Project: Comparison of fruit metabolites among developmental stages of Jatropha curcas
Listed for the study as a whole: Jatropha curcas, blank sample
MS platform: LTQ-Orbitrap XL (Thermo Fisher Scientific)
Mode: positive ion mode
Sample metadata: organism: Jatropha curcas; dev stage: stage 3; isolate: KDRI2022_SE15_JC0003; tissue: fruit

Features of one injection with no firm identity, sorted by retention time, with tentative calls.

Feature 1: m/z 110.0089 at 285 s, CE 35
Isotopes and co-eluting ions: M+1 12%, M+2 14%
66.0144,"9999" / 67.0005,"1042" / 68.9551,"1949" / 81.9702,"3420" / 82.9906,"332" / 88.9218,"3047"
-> Likely inorganic or metal-containing ion. This scan alone may not settle the call.

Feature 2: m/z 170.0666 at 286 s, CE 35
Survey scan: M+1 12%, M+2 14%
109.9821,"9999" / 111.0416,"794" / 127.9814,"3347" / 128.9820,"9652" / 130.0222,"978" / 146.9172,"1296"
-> Reads as magnesium adduct ion (MgC7H11N2Na+). This scan alone may not settle the call.

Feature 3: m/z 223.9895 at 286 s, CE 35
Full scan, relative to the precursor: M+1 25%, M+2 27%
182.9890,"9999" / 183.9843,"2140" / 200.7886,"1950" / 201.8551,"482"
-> Likely inorganic or metal-containing ion. This scan alone may not settle the call.

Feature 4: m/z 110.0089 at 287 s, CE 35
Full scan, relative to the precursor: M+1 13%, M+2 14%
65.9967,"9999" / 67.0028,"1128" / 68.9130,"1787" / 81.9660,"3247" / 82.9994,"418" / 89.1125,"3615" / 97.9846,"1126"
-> Likely inorganic or metal-containing ion. This scan alone may not settle the call.

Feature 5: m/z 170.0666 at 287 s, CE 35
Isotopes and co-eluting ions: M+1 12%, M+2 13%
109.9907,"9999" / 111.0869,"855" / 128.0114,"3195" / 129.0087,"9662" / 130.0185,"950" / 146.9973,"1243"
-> Reads as magnesium adduct ion (MgC7H11N2Na+). This scan alone may not settle the call.

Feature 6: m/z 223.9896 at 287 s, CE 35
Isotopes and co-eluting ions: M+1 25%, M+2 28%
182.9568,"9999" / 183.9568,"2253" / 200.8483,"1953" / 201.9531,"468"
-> Likely inorganic or metal-containing ion.

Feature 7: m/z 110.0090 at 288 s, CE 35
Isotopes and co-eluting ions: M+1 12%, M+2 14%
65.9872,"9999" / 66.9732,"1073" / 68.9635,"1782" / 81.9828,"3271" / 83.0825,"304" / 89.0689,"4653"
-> Likely inorganic or metal-containing ion.

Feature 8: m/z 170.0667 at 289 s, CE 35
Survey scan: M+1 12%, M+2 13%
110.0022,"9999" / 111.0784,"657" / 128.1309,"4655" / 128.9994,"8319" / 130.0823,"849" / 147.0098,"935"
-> Reads as magnesium adduct ion (MgC7H11N2Na+). This scan alone may not settle the call.

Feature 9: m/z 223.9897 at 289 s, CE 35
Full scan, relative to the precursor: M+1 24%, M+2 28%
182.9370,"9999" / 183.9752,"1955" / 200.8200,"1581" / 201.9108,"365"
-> Likely inorganic or metal-containing ion.

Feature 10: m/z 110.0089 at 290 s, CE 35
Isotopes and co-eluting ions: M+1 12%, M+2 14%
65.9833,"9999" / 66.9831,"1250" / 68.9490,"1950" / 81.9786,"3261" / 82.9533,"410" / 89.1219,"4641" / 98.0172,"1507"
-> Likely inorganic or metal-containing ion.

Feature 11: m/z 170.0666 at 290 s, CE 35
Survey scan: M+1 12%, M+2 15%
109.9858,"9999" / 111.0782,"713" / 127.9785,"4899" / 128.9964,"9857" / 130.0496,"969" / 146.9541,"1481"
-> Reads as magnesium adduct ion (MgC7H11N2Na+). This scan alone may not settle the call.

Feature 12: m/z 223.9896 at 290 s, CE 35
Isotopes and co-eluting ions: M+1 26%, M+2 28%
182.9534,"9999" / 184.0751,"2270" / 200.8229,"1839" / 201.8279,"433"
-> Likely inorganic or metal-containing ion.

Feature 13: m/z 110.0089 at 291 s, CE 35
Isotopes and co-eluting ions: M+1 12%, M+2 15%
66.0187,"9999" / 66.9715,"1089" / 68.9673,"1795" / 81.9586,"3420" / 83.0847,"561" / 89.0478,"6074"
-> Likely inorganic or metal-containing ion. This scan alone may not settle the call.

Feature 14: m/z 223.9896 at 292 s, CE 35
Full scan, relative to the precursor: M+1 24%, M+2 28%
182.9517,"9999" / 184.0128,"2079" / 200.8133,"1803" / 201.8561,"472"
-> Likely inorganic or metal-containing ion.

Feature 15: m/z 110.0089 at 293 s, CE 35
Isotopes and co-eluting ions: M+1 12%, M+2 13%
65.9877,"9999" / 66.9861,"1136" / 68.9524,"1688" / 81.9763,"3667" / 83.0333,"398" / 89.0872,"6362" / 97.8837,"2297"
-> Likely inorganic or metal-containing ion.

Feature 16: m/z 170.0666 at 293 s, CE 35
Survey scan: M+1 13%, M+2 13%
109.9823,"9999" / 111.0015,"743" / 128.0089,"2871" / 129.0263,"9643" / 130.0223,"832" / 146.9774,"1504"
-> Reads as magnesium adduct ion (MgC7H11N2Na+). This scan alone may not settle the call.

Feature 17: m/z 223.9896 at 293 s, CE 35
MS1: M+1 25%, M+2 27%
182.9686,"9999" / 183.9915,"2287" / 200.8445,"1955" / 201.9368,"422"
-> Likely inorganic or metal-containing ion. This scan alone may not settle the call.

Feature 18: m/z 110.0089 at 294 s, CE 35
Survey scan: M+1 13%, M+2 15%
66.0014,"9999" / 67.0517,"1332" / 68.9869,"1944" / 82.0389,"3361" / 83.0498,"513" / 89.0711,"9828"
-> Likely inorganic or metal-containing ion. This scan alone may not settle the call.

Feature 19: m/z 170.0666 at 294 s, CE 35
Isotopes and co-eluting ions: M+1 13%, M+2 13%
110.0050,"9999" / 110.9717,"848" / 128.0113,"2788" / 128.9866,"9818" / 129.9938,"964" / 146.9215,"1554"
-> Reads as magnesium adduct ion (MgC7H11N2Na+). This scan alone may not settle the call.

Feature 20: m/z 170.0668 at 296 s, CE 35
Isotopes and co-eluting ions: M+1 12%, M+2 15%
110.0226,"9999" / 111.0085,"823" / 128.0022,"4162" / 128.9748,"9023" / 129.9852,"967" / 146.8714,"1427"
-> Reads as magnesium adduct ion (MgC7H11N2Na+). This scan alone may not settle the call.

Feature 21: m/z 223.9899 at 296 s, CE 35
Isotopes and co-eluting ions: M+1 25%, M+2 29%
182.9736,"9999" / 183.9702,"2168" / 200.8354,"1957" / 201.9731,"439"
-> Likely inorganic or metal-containing ion. This scan alone may not settle the call.

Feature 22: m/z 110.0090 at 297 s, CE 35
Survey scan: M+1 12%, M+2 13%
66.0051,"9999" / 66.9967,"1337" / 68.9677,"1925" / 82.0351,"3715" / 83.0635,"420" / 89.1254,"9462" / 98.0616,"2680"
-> Likely inorganic or metal-containing ion. This scan alone may not settle the call.
